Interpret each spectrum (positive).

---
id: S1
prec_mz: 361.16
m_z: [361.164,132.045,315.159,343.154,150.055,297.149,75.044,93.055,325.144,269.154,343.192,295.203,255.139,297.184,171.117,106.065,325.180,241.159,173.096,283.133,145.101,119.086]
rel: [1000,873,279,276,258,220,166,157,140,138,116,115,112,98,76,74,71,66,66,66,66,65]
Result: Low-mass fragments fit 171.117 C13H15+, 119.086 C9H11+, 106.065 C7H8N+, 93.055 C3H9O3+, 75.044 C3H7O2+. RT 397 s.

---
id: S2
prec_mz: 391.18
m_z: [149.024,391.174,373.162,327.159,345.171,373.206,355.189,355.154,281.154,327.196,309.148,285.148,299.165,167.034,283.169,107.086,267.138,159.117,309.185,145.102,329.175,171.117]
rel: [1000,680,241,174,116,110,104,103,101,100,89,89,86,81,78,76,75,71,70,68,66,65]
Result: Likely calcium adduct ion: CaC17H34NO4Cl+. Confidence 0.56. RT 398 s.

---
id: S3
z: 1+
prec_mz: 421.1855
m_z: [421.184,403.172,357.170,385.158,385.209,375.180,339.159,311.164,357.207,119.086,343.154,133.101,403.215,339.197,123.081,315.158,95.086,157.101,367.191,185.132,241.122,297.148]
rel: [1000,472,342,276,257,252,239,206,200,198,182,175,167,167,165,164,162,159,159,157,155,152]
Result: Low-mass fragments fit 133.101 C10H13+, 123.081 C8H11O+, 119.086 C9H11+, 95.086 C7H11+. RT 400 s.

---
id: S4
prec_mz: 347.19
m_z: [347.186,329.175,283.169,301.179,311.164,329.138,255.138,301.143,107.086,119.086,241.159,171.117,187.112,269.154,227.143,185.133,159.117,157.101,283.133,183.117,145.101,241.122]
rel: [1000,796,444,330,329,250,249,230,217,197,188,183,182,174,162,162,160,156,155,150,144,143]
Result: Low-mass fragments fit 171.117 C13H15+, 159.117 C12H15+, 119.086 C9H11+, 107.086 C8H11+. RT 400 s.

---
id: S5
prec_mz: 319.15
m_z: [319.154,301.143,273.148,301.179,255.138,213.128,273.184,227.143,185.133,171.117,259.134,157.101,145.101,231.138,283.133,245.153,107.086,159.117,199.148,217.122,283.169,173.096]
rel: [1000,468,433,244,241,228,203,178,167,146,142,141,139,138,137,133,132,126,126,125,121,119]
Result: Low-mass fragments fit 159.117 C12H15+, 107.086 C8H11+. RT 403 s.

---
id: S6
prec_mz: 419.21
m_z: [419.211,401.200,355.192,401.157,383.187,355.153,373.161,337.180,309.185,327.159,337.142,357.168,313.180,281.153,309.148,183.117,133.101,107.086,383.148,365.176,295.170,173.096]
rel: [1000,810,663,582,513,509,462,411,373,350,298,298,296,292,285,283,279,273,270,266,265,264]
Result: Low-mass fragments fit 133.101 C10H13+, 107.086 C8H11+. RT 403 s.

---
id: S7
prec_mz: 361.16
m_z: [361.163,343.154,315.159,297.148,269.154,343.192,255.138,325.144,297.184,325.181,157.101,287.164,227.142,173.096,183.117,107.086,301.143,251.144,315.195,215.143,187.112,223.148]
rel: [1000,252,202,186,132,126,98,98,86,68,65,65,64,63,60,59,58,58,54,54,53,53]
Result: Low-mass fragments fit 107.086 C8H11+. RT 404 s.

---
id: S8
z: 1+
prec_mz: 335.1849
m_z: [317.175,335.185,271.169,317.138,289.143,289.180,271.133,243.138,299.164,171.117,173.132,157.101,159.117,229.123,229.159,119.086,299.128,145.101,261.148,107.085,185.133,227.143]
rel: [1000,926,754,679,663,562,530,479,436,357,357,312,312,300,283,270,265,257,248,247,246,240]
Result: Low-mass fragments fit 173.132 C13H17+, 171.117 C13H15+, 159.117 C12H15+, 119.086 C9H11+, 107.085 C8H11+. RT 405 s.

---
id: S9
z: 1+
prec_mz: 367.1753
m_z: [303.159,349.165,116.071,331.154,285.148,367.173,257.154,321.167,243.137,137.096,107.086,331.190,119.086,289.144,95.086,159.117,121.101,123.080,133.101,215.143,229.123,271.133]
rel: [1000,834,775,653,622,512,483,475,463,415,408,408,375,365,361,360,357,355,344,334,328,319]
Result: Low-mass fragments fit 159.117 C12H15+, 137.096 C9H13O+, 133.101 C10H13+, 123.080 C8H11O+, 121.101 C9H13+, 119.086 C9H11+, 116.071 C5H10NO2+, 107.086 C8H11+, 95.086 C7H11+. RT 408 s.

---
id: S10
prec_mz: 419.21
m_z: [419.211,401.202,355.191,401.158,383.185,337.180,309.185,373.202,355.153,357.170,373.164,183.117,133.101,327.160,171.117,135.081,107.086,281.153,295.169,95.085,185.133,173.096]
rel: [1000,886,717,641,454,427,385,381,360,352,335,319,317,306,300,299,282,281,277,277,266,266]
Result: Likely calcium adduct ion: CaC17H36N4O3Cl+. Confidence 0.52. RT 409 s.

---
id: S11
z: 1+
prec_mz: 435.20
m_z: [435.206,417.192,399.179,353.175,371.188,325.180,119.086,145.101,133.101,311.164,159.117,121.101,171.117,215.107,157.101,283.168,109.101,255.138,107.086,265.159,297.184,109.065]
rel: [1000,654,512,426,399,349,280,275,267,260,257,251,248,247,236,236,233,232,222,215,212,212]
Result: Low-mass fragments fit 171.117 C13H15+, 159.117 C12H15+, 133.101 C10H13+, 121.101 C9H13+, 119.086 C9H11+, 109.101 C8H13+, 109.065 C7H9O+, 107.086 C8H11+. RT 409 s.

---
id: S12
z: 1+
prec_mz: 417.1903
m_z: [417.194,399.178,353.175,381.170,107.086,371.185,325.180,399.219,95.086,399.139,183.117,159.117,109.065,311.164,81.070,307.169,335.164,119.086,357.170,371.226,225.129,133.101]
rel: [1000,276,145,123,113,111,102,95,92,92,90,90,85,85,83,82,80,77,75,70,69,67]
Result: Low-mass fragments fit 159.117 C12H15+, 133.101 C10H13+, 119.086 C9H11+, 109.065 C7H9O+, 107.086 C8H11+, 95.086 C7H11+, 81.070 C6H9+. RT 409 s.

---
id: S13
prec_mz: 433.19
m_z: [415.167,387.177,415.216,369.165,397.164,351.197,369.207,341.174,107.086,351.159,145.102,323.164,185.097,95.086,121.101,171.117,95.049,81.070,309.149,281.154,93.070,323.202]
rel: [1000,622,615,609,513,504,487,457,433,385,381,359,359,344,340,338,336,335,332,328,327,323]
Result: Low-mass fragments fit 171.117 C13H15+, 121.101 C9H13+, 107.086 C8H11+, 95.086 C7H11+, 95.049 C6H7O+, 93.070 C7H9+, 81.070 C6H9+. RT 410 s.

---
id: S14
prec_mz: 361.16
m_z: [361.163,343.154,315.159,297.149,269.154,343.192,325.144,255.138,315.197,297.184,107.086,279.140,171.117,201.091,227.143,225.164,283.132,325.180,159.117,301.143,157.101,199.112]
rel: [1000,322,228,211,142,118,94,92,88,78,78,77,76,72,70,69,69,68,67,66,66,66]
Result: Low-mass fragments fit 171.117 C13H15+, 159.117 C12H15+, 107.086 C8H11+. RT 410 s.

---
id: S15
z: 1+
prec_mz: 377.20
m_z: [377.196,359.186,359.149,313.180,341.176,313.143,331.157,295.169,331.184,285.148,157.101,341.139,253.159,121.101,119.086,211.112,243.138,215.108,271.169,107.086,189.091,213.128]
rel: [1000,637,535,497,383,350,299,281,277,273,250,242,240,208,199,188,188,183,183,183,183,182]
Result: Likely calcium adduct ion: CaC17H36NO3Cl+. Confidence 0.52. RT 413 s.

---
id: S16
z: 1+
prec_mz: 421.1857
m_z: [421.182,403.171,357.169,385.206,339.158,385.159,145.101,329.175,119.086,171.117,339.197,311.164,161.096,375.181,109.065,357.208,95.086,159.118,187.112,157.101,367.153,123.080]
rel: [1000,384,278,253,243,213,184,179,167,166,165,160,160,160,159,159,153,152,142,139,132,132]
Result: Low-mass fragments fit 171.117 C13H15+, 159.118 C12H15+, 123.080 C8H11O+, 119.086 C9H11+, 109.065 C7H9O+, 95.086 C7H11+. RT 415 s.

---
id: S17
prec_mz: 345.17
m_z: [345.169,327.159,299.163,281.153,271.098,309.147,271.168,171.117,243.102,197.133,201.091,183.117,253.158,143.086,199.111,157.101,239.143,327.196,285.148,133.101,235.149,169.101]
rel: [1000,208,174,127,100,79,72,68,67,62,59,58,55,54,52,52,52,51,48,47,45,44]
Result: Low-mass fragments fit 171.117 C13H15+, 169.101 C13H13+, 143.086 C11H11+, 133.101 C10H13+. RT 415 s.

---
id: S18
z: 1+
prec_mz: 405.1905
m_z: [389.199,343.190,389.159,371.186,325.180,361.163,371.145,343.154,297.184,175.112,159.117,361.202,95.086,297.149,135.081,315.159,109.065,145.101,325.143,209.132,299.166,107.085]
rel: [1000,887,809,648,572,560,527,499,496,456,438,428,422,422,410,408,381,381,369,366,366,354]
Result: Low-mass fragments fit 159.117 C12H15+, 135.081 C9H11O+, 109.065 C7H9O+, 107.085 C8H11+, 95.086 C7H11+. RT 415 s.

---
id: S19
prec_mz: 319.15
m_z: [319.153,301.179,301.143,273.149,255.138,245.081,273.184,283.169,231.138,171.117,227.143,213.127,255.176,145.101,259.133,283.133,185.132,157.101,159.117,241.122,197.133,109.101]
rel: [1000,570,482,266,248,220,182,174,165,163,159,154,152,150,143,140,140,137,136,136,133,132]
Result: Low-mass fragments fit 171.117 C13H15+, 159.117 C12H15+, 109.101 C8H13+. RT 416 s.

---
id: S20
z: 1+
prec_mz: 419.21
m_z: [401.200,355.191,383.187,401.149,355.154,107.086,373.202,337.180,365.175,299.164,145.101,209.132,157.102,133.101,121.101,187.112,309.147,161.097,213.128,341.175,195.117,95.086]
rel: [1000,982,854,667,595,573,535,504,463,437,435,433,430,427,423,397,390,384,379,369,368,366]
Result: Low-mass fragments fit 133.101 C10H13+, 121.101 C9H13+, 107.086 C8H11+, 95.086 C7H11+. RT 416 s.

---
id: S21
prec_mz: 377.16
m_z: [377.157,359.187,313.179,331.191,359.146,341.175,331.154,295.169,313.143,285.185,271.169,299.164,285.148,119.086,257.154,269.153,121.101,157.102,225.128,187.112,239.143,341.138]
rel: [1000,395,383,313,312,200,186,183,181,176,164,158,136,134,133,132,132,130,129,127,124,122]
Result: Low-mass fragments fit 121.101 C9H13+, 119.086 C9H11+. RT 417 s.

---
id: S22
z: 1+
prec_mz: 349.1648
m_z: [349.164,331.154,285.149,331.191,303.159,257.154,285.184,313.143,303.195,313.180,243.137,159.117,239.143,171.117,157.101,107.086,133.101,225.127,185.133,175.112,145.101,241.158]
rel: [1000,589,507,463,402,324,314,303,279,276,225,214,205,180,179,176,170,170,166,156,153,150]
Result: Low-mass fragments fit 171.117 C13H15+, 159.117 C12H15+, 133.101 C10H13+, 107.086 C8H11+. RT 418 s.

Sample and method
Source given for the study: environmental samples
Mass spectrometer: Q Exactive
Study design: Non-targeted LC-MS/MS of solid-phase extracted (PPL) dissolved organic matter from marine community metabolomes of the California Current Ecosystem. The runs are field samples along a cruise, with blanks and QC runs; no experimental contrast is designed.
This injection: material: seawater dissolved organic matter; extract: PPL solid-phase extraction, methanol elution; latitude and longitude as deposited: 34.85 N, 121.43 W; method: C18 reverse phase, positive ESI, Q Exactive
Dataset: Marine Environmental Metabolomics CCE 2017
